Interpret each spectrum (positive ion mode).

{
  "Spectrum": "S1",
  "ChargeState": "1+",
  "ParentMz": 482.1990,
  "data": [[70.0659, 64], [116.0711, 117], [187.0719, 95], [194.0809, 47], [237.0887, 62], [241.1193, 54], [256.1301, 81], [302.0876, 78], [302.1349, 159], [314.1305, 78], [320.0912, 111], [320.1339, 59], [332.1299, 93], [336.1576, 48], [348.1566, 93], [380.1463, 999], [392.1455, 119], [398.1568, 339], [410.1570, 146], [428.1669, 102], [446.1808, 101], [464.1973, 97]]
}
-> Precursor loses 2 H2O to 446.1808. Low-mass fragments fit 116.0711 C5H10NO2+, 70.0659 C4H8N+. Retention time: 95 s.

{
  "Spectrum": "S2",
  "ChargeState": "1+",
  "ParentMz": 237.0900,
  "data": [[74.0245, 81, "C2H4NO2+"], [75.0272, 81, "C3H7S+"], [76.0402, 46, "C2H6NO2+"], [87.0448, 91, "C4H7O2+"], [98.0971, 229, "C6H12N+"], [100.0400, 121, "C4H6NO2+"], [106.0505, 115, "C3H8NO3+"], [118.0504, 67, "C4H8NO3+"], [128.0711, 418, "C6H10NO2+"], [130.0503, 284, "C5H8NO3+"], [138.0556, 180, "C7H8NO2+ (CH9NO2S lost)"], [142.1233, 46, "C8H16NO+ (HNO3S lost)"], [146.0452, 627, "C5H8NO4+ (C3H9NS lost)"], [149.0270, 199, "C5H9O3S+ (C3H8N2O lost)"], [166.0537, 846, "C5H12NO3S+ (C3H5NO lost)"], [173.0926, 999, "C7H13N2O3+ (CH4OS lost)"], [174.0768, 185, "C7H12NO4+ (CH5NS lost)"], [192.0691, 169, "C7H14NO3S+ (CH3NO lost)"], [192.0873, 84], [201.0958, 67], [219.1078, 114], [237.0908, 242, "C8H17N2O4S+ precursor"]]
}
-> Best ion formula, uncertain: C8H17N2O4S+. (p = 0.72). Retention time: 95 s.

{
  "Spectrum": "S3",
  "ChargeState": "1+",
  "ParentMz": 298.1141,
  "data": [[69.0344, 41, "C4H5O+"], [70.0660, 76, "C4H8N+"], [81.0343, 31, "C5H5O+"], [84.0814, 34, "C5H10N+"], [97.0291, 51, "C5H5O2+"], [110.0719, 30, "C5H8N3+"], [116.0712, 87, "C5H10NO2+"], [126.0557, 41, "C6H8NO2+"], [127.0396, 28, "C6H7O3+"], [136.0624, 359, "C5H6N5+"], [138.0554, 61, "C7H8NO2+"], [154.0503, 86, "C7H8NO3+"], [164.1191, 41, "C9H14N3+"], [180.0642, 57, "C7H8N4O2+•"], [184.0639, 99], [204.0659, 61, "C9H8N4O2+•"], [208.1100, 44], [236.1042, 104], [252.0901, 128], [262.0830, 29], [280.0943, 93], [298.1159, 999, "C11H16N5O5+ precursor"]]
}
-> Best ion formula, uncertain: C11H16N5O5+. The call may need more than this one scan. (p = 0.60). Retention time: 97 s.

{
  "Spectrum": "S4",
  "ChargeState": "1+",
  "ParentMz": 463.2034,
  "data": [[186.0887, 74, "C7H12N3O3+"], [198.1128, 61, "C10H16NO3+"], [198.9860, 50], [204.0986, 49, "C7H14N3O4+"], [220.1091, 56, "C11H14N3O2+"], [238.1194, 354, "C11H16N3O3+"], [240.9963, 106], [245.0506, 66, "C6H13O10+"], [256.1299, 68, "C11H18N3O4+"], [260.1129, 64, "C9H16N4O5+•"], [283.0078, 79], [301.0194, 57], [301.1520, 145, "C12H21N4O5+"], [305.0731, 49], [319.1615, 58], [343.0283, 215], [348.1416, 73, "C13H22N3O8+"], [373.1738, 47, "C15H25N4O7+ (C3H6O3 lost)"], [383.1937, 79], [427.1862, 63], [445.1958, 266, "C18H29N4O9+ (H2O lost)"], [463.2051, 999, "C18H31N4O10+ precursor"]]
}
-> Best ion formula, uncertain: C18H31N4O10+. This ion alone may not settle the call. (p = 0.80). Retention time: 96 s.

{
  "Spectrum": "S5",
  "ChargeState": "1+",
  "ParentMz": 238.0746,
  "data": [[87.0448, 71, "C4H7O2+"], [100.0400, 211, "C4H6NO2+"], [106.0505, 130, "C3H8NO3+"], [114.0556, 41, "C5H8NO2+"], [118.0504, 110, "C4H8NO3+"], [128.0350, 41, "C5H6NO3+"], [128.0711, 707, "C6H10NO2+"], [146.0452, 999, "C5H8NO4+ (C3H8OS lost)"], [149.0272, 279, "C5H9O3S+ (C3H7NO2 lost)"], [174.0767, 297, "C7H12NO4+ (CH4OS lost)"], [190.0984, 44], [192.0691, 224, "C7H14NO3S+ (CH2O2 lost)"], [192.0873, 95, "C7H14NO5+ (CH2S lost)"], [195.0884, 44], [202.0721, 52, "C8H12NO5+ (H4S lost)"], [220.1212, 43]]
}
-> Likely formula C8H15NO5S ([M+H]+, ion C8H16NO5S+). Likely class: Carboxylic acids and derivatives. (p = 0.86). Retention time: 97 s.

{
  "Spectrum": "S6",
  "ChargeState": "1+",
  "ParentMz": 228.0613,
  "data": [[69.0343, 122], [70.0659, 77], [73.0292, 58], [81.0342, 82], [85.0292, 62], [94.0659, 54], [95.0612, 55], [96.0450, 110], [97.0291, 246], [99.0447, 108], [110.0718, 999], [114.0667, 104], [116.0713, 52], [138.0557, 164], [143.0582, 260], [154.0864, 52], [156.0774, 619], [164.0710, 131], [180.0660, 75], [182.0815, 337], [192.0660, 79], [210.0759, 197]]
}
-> Low-mass fragments fit 156.0774 C6H10N3O2+, 114.0667 C4H8N3O+, 110.0718 C5H8N3+, 99.0447 C5H7O2+, 97.0291 C5H5O2+, 96.0450 C5H6NO+, 95.0612 C5H7N2+, 85.0292 C4H5O2+, 73.0292 C3H5O2+, 70.0659 C4H8N+, 69.0343 C4H5O+. Commonly read as 110.0718 (histidine immonium), though other structures fit. Retention time: 94 s.

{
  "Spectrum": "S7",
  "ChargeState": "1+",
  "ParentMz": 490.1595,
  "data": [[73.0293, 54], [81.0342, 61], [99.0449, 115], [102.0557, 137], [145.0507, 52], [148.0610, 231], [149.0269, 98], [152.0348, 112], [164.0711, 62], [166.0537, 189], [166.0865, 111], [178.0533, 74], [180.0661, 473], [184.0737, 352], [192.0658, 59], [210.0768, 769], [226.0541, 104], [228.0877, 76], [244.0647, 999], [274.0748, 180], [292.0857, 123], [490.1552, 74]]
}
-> Low-mass fragments fit 148.0610 C5H10NO4+, 145.0507 C6H9O4+, 102.0557 C4H8NO2+, 99.0449 C5H7O2+, 81.0342 C5H5O+. Retention time: 96 s.

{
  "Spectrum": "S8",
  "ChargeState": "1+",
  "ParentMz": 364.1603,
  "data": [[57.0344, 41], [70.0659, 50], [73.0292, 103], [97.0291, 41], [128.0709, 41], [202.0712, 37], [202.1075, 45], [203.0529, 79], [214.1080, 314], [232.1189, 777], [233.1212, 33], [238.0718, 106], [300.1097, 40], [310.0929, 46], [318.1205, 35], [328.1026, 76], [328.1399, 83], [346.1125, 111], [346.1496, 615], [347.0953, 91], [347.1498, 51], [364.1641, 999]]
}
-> Precursor loses 2 H2O to 328.1399, C5H8O4 to 232.1189. Low-mass fragments fit 128.0709 C6H10NO2+, 97.0291 C5H5O2+, 73.0292 C3H5O2+, 70.0659 C4H8N+. Retention time: 96 s.

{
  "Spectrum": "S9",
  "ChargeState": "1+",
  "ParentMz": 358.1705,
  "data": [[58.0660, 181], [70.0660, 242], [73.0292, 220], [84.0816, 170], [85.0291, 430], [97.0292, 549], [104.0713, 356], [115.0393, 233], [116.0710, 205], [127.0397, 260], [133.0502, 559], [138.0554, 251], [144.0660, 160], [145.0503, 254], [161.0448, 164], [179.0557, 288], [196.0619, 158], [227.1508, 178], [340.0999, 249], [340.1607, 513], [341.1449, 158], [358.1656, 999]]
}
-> Precursor loses NH3 to 341.1449, H2O to 340.1607. Low-mass fragments fit 145.0503 C6H9O4+, 144.0660 C6H10NO3+, 138.0554 C7H8NO2+, 133.0502 C5H9O4+, 127.0397 C6H7O3+, 116.0710 C5H10NO2+, 115.0393 C5H7O3+, 104.0713 C4H10NO2+, 97.0292 C5H5O2+, 85.0291 C4H5O2+, 84.0816 C5H10N+, 73.0292 C3H5O2+, 70.0660 C4H8N+. Commonly read as 84.0816 (lysine or pipecolate immonium), 70.0660 (proline immonium), though other structures fit. Retention time: 97 s.

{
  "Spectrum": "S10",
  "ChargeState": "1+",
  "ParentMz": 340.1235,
  "data": [[73.0293, 135, "C3H5O2+"], [81.0342, 336, "C5H5O+"], [84.0816, 108, "C5H10N+"], [85.0292, 99, "C4H5O2+"], [97.0293, 89, "C5H5O2+"], [98.9848, 999], [99.0448, 198, "C5H7O2+"], [109.0291, 599, "C6H5O2+"], [110.0720, 160], [127.0394, 199, "C6H7O3+"], [156.0776, 151], [162.0766, 175, "C6H12NO4+"], [168.0661, 112, "C8H10NO3+"], [190.0716, 146, "C7H12NO5+"], [208.0823, 324, "C7H14NO6+"], [208.1180, 231, "C8H18NO5+"], [225.0167, 312], [243.0274, 144], [304.1036, 102, "C12H18NO8+ (2 H2O lost)"], [322.1135, 128], [322.1509, 113], [322.9935, 117]]
}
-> Likely formula C12H21NO10 ([M+H]+, ion C12H22NO10+). This scan alone may not settle the call. (p = 0.78). Retention time: 97 s.

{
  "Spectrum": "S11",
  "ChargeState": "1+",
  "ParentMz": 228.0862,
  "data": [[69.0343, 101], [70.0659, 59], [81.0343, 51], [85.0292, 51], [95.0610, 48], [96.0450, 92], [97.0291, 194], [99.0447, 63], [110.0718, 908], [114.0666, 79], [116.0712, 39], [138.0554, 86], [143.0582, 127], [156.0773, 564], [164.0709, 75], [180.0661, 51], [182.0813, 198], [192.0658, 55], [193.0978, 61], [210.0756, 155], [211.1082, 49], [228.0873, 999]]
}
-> Best ion formula, uncertain: C10H14NO5+. Retention time: 95 s.

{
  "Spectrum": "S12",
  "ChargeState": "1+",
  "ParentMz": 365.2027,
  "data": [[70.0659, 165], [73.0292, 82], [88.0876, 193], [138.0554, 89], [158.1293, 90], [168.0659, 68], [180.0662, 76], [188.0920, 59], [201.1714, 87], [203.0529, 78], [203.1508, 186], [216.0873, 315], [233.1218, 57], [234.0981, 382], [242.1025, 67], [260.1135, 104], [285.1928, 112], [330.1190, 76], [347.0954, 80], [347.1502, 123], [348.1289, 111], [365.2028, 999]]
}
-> Precursor loses C6H10O5 to 203.1508. Low-mass fragments fit 158.1293 C7H16N3O+, 138.0554 C7H8NO2+, 88.0876 C3H10N3+, 73.0292 C3H5O2+, 70.0659 C4H8N+. Commonly read as 70.0659 (proline immonium), though other structures fit. Retention time: 97 s.

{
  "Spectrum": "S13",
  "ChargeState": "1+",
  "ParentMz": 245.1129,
  "data": [[70.0659, 200, "C4H8N+"], [71.0692, 75], [97.0291, 63, "C5H5O2+"], [102.0558, 23, "C4H8NO2+"], [120.0813, 42, "C8H10N+"], [138.0555, 23, "C7H8NO2+"], [147.0768, 60, "C5H11N2O3+ (C5H6O2 lost)"], [148.0808, 59], [153.0379, 21], [167.0820, 66, "C8H11N2O2+ (C2H6O3 lost)"], [168.0661, 36, "C8H10NO3+ (C2H7NO2 lost)"], [180.0660, 46, "C9H10NO3+ (CH7NO2 lost)"], [181.0697, 88], [192.0662, 21, "C10H10NO3+ (2 H2O + NH3 lost)"], [197.0922, 28, "C9H13N2O3+ (CH4O2 lost)"], [200.0913, 31], [209.0928, 72, "C10H13N2O3+ (2 H2O lost)"], [210.0759, 29], [227.1032, 133, "C10H15N2O4+ (H2O lost)"], [228.0853, 74], [228.1236, 41], [245.1129, 999, "C10H17N2O5+ precursor"]]
}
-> Likely formula C10H16N2O5 ([M+H]+, ion C10H17N2O5+). Likely class: Carboxylic acids and derivatives. (p = 0.89). Retention time: 96 s.

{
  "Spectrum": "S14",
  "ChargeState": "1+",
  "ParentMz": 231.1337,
  "data": [[86.0607, 70, "C4H8NO+"], [88.0763, 269, "C4H10NO+"], [97.0290, 46, "C5H5O2+"], [116.0710, 110, "C5H10NO2+"], [124.0761, 41, "C7H10NO+"], [166.0867, 52, "C9H12NO2+ (CH7NO2 lost)"], [168.0658, 470, "C8H10NO3+ (C2H9NO lost)"], [186.0764, 459, "C8H12NO4+ (C2H7N lost)"], [196.0971, 89, "C10H14NO3+ (H2O + NH3 lost)"], [202.1077, 47, "C9H16NO4+ (CH3N lost)"], [214.0716, 999], [214.1077, 744, "C10H16NO4+ (NH3 lost)"]]
}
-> Best ion formula, uncertain: C10H19N2O4+. (p = 0.72). Retention time: 95 s.

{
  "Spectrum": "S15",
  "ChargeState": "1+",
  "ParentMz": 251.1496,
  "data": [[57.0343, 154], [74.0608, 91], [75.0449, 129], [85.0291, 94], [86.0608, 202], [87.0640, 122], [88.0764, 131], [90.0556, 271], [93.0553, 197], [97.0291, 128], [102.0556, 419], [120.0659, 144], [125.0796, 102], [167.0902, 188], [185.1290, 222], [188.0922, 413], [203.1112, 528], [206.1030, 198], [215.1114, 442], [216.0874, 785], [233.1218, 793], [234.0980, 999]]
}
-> Low-mass fragments fit 102.0556 C4H8NO2+, 93.0553 C3H9O3+, 90.0556 C3H8NO2+, 88.0764 C4H10NO+, 86.0608 C4H8NO+, 75.0449 C3H7O2+, 74.0608 C3H8NO+. Retention time: 96 s.

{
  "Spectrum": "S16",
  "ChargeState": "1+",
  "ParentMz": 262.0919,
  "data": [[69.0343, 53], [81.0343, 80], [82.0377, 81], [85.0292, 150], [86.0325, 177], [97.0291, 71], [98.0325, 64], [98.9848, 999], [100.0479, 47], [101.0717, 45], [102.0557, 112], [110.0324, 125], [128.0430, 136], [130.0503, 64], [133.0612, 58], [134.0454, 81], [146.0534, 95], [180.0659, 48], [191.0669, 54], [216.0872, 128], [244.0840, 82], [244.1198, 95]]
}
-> Best ion formula, uncertain: C10H16NO7+. Much of the strong signal is not assigned to this ion. Retention time: 95 s.

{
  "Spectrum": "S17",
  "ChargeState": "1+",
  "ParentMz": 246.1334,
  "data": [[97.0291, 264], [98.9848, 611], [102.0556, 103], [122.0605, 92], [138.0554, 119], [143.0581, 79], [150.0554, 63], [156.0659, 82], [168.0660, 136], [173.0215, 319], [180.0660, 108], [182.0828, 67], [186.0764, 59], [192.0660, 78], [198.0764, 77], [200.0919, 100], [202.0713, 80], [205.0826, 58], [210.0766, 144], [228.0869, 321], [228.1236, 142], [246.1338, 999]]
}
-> The ion is C11H20NO5+. This ion alone may not settle the call. Retention time: 95 s.

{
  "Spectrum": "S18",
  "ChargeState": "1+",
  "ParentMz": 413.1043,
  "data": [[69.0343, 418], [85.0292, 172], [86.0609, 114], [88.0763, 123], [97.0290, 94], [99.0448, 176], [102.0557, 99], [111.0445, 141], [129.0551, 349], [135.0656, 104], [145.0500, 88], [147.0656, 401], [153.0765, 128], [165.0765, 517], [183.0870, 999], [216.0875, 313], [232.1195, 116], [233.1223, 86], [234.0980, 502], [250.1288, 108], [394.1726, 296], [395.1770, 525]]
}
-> Low-mass fragments fit 165.0765 C6H13O5+, 153.0765 C5H13O5+, 147.0656 C6H11O4+, 145.0500 C6H9O4+, 135.0656 C5H11O4+, 129.0551 C6H9O3+, 111.0445 C6H7O2+, 102.0557 C4H8NO2+, 99.0448 C5H7O2+, 97.0290 C5H5O2+, 88.0763 C4H10NO+, 86.0609 C4H8NO+, 85.0292 C4H5O2+, 69.0343 C4H5O+. Retention time: 95 s.

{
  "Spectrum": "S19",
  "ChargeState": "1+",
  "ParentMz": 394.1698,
  "data": [[85.0291, 142, "C4H5O2+"], [86.0607, 125, "C4H8NO+"], [88.0764, 139, "C4H10NO+"], [97.0291, 95, "C5H5O2+"], [98.9849, 45], [100.0762, 42, "C5H10NO+"], [127.0395, 135, "C6H7O3+"], [145.0499, 67, "C6H9O4+"], [174.0770, 38, "C7H12NO4+"], [196.0970, 51, "C10H14NO3+"], [214.1080, 686, "C10H16NO4+"], [230.1039, 60, "C10H16NO5+"], [232.1186, 913, "C10H18NO5+"], [330.1197, 81, "C14H20NO8+ (C2H8O2 lost)"], [340.1474, 45], [358.1124, 69], [358.1519, 131, "C16H24NO8+ (2 H2O lost)"], [376.1254, 52], [376.1640, 325], [394.1744, 999, "C16H28NO10+ precursor"]]
}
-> Likely formula C16H27NO10 ([M+H]+, ion C16H28NO10+). (p = 0.83). Retention time: 95 s.

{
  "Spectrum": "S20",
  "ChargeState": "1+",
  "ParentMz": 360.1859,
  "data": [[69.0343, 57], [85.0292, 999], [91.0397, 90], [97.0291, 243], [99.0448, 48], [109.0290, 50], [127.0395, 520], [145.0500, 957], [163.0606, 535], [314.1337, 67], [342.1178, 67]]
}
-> Low-mass fragments fit 145.0500 C6H9O4+, 127.0395 C6H7O3+, 109.0290 C6H5O2+, 97.0291 C5H5O2+, 91.0397 C3H7O3+, 85.0292 C4H5O2+, 69.0343 C4H5O+. Retention time: 96 s.

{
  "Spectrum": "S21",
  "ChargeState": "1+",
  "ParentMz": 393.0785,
  "data": [[69.0344, 109, "C4H5O+"], [73.0292, 286, "C3H5O2+"], [85.0292, 746, "C4H5O2+"], [97.0291, 946, "C5H5O2+"], [98.9848, 585, "H4O4P+"], [109.0291, 113, "C6H5O2+"], [115.0395, 387, "C5H7O3+"], [127.0394, 999, "C6H7O3+"], [133.0498, 129, "C5H9O4+"], [145.0500, 702, "C6H9O4+"], [163.0611, 128, "C6H11O5+"], [183.1134, 138], [211.1082, 462], [212.1114, 224], [213.1236, 117], [231.0982, 234], [232.1186, 123], [243.0982, 130], [308.1617, 515], [309.1646, 456], [339.1752, 138], [375.1431, 146]]
}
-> Best ion formula, uncertain: C11H22O13P+. (p = 0.53). Retention time: 95 s.

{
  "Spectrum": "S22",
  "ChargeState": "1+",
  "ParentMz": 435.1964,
  "data": [[84.0815, 177, "C5H10N+"], [128.0712, 274, "C6H10NO2+"], [133.0653, 169, "C9H9O+"], [176.1077, 266, "C11H14NO+"], [192.1023, 144, "C11H14NO2+"], [194.1180, 372, "C11H16NO2+"], [223.0669, 83], [225.1244, 88, "C11H17N2O3+"], [246.1346, 88, "C11H20NO5+"], [254.1016, 93], [256.0823, 73, "C11H14NO6+"], [265.0775, 157], [271.1469, 87], [273.1449, 95, "C12H21N2O5+"], [277.0779, 161], [279.0944, 123], [303.0337, 999], [319.1666, 140, "C17H23N2O4+"], [337.0986, 116], [351.1566, 143, "C17H23N2O6+ (CH8O4 lost)"], [399.1799, 93], [435.1988, 455, "C18H31N2O10+ precursor"]]
}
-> Best ion formula, uncertain: C18H31N2O10+. This ion alone may not settle the call. (p = 0.74). Retention time: 97 s.

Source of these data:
Source given for the study: cereal vinegar sediment (food)
Instrument: Q Exactive HF-X
This injection: method: positive mode, HSS T3, Q Exactive HF-X; material: cereal vinegar sediment; extract: 80% methanol
Dataset: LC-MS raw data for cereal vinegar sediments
Tags: cereal vinegar sediment, LC-MS
Accession: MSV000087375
